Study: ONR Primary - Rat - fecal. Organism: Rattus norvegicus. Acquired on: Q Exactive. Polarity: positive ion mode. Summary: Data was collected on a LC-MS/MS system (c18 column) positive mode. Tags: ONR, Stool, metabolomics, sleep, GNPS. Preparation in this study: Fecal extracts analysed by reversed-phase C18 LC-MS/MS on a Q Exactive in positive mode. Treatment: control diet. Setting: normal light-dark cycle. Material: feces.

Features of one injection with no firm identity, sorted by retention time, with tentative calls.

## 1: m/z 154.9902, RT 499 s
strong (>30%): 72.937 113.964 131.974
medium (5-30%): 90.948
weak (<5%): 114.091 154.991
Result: Reads as inorganic or metal-containing ion.

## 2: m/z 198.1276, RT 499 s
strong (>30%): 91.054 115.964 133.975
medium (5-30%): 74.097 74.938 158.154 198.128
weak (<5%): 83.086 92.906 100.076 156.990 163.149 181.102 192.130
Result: Composition C14H16N+; not identified further. Much of the strong signal is not assigned to this ion.

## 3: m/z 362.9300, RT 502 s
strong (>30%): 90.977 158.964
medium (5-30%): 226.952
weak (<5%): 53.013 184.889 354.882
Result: Likely salt cluster ion: C2H9O10SNa6+.

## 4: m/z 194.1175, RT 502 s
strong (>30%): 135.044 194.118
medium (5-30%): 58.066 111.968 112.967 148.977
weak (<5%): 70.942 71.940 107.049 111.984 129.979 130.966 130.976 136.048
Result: Ion C11H16NO2+, likely [M]+ of C11H16NO2; structure open.
Possible structures for C11H16NO2 [M]+ (probability): (4-carboxyphenyl)methyl-trimethylazanium, C[N+](C)(C)Cc1ccc(C(=O)O)cc1: 53%; none of these: 47%
Fragment ions: 194.118 C11H16NO2+ (precursor); 135.044 C8H7O2+; 107.049 C7H7O+; 58.066 C3H8N+

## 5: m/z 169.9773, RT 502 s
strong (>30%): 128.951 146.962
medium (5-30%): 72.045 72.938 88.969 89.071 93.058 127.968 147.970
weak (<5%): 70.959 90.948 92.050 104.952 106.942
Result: Reads as inorganic or metal-containing ion.

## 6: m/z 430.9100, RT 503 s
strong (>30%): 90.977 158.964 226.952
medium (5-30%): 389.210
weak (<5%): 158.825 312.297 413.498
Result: Reads as inorganic or metal-containing ion.

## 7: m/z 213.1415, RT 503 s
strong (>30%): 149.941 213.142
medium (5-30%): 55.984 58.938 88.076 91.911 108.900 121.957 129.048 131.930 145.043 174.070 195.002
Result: Reads as inorganic or metal-containing ion. This scan alone may not settle the call.

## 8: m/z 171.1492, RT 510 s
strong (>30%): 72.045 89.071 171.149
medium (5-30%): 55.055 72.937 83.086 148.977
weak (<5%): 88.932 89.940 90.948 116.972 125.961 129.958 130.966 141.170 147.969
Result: Tentatively 3-Cyclohexyl-1,1-dimethylurea, CN(C)C(=O)NC1CCCCC1 (C9H18N2O, [M+H]+).
Possible structures for C9H18N2O [M+H]+ (probability): 3-Cyclohexyl-1,1-dimethylurea, CN(C)C(=O)NC1CCCCC1: 59%; none of these: 41%
Fragment ions: 171.149 C9H19N2O+ (precursor); 89.071 C3H9N2O+; 83.086 C6H11+; 72.045 C3H6NO+; 55.055 C4H7+
